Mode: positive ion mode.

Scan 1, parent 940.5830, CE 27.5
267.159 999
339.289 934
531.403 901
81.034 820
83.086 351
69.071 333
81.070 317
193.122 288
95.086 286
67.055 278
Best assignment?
Small ions: 95.086 C7H11+, 83.086 C6H11+, 81.070 C6H9+, 81.034 C5H5O+, 69.071 C5H9+, 67.055 C5H7+.

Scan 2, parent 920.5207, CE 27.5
561.378 999 C33H53O7+
67.055 762 C5H7+
81.070 743 C6H9+
335.257 667 C21H35O3+
79.055 636 C6H7+
93.070 628 C7H9+
95.086 480 C7H11+
91.055 451 C7H7+
107.086 424 C8H11+
301.164 423 C15H25O6+
What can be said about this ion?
Ion formula probably C45H78NO18+.

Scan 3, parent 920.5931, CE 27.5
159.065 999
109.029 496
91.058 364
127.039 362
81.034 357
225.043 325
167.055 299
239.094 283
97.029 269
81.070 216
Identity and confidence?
Small ions: 127.039 C6H7O3+, 109.029 C6H5O2+, 97.029 C5H5O2+, 81.070 C6H9+, 81.034 C5H5O+.

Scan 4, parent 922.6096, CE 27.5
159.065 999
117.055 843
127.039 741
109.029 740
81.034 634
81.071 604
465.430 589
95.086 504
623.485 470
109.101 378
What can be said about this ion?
Small ions: 127.039 C6H7O3+, 117.055 C5H9O3+, 109.101 C8H13+, 109.029 C6H5O2+, 95.086 C7H11+, 81.071 C6H9+, 81.034 C5H5O+.

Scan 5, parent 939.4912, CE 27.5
939.490 999 precursor
281.135 98 C13H22NaO5+
681.344 91 C33H54NaO13+
85.029 84 C4H5O2+
405.135 81 C24H21O6+
519.292 79 C27H44NaO8+
97.029 74 C5H5O2+
499.215 71 C22H36NaO11+
73.029 54 C3H5O2+
69.034 52 C4H5O+
Identity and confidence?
Likely formula C46H76O18 ([M+Na]+, ion C46H76NaO18+).

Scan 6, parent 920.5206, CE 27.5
543.367 999 C33H51O6+
91.055 725 C7H7+
105.070 706 C8H9+
119.086 608 C9H11+
93.070 584 C7H9+
79.055 577 C6H7+
259.205 516 C18H27O+
81.070 512 C6H9+
133.101 470 C10H13+
67.055 460 C5H7+
Best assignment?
Likely formula C45H74O18 ([M+NH4]+, ion C45H78NO18+).

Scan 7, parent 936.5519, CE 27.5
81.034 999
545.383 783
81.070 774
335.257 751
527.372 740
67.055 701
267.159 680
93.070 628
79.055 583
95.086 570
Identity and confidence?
Small ions: 95.086 C7H11+, 93.070 C7H9+, 81.070 C6H9+, 81.034 C5H5O+, 79.055 C6H7+, 67.055 C5H7+.

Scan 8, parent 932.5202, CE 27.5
313.164 999 C16H25O6+
335.257 800 C21H35O3+
133.101 690 C10H13+
81.070 616 C6H9+
573.377 517
67.055 511 C5H7+
91.055 508 C7H7+
93.070 448 C7H9+
113.023 409 C5H5O3+
95.086 368 C7H11+
What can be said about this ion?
Likely formula C46H74O18 ([M+NH4]+, ion C46H78NO18+).

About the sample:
Organism listed for the study: Prunus persica
MS platform: Q Exactive
Dataset: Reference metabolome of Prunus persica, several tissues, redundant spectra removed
